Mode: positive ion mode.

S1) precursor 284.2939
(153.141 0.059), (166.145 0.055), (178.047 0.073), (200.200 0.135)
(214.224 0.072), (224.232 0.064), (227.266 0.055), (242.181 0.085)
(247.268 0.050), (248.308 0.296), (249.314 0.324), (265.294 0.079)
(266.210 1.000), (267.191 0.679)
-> Best ion formula, uncertain: C18H38NO+. Eluted at 4984 s.

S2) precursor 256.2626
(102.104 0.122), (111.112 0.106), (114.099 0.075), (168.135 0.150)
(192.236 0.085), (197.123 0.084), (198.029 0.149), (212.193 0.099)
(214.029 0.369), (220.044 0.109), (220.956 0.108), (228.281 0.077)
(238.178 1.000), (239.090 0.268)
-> Best ion formula, uncertain: C16H34NO+. Much of the strong signal is not assigned to this ion. Eluted at 4985 s.

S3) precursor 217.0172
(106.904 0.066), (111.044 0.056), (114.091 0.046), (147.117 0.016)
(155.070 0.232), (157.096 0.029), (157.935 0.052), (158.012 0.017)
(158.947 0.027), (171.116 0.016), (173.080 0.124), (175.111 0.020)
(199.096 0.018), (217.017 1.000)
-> No formula scored well. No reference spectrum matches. Eluted at 4987 s.

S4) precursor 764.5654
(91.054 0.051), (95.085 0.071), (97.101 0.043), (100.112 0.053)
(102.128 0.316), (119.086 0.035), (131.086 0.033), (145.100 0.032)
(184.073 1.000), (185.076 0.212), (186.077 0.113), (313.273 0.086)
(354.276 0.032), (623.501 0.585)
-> Fragments with one fitting formula: 102.128 C6H16N+, 100.112 C6H14N+, 95.085 C7H11+, 91.054 C7H7+. No formula scored well. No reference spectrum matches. Eluted at 4988 s.

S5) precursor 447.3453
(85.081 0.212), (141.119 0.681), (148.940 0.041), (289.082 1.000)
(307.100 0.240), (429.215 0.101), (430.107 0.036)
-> Best ion formula, uncertain: C28H47O4+. This scan alone may not settle the call. Much of the strong signal is not assigned to this ion. Eluted at 4992 s.

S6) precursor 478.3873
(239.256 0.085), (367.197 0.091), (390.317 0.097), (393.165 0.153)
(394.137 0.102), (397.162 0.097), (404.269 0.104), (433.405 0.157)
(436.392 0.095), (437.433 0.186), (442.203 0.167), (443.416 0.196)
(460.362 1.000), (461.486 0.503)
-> Best ion formula, uncertain: C29H52NO4+. Eluted at 4993 s.

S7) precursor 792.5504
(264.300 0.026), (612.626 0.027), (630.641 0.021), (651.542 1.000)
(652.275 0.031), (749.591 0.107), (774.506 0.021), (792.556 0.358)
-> Composition C45H79NO8P+; not identified further. This scan alone may not settle the call. Eluted at 4994 s.

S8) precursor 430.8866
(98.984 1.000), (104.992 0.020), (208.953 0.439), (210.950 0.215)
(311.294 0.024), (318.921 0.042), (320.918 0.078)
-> Likely inorganic or metal-containing ion. Eluted at 4995 s.

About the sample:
Source: Mus musculus
MS platform: LTQ Orbitrap Velos
Preparation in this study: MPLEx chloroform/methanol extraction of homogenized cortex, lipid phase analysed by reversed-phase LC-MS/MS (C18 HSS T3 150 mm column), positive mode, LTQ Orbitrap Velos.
Sample metadata: extract: MPLEx chloroform/methanol, lipid phase; method: LC-MS/MS lipidomics, positive mode, C18 150 mm; time: 6 days; strain: C57BL/6J; treatment: wild-type West Nile virus; material: brain cortex
Project: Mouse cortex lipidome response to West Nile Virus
Keywords: omics, lipidomics, WNV
Accession: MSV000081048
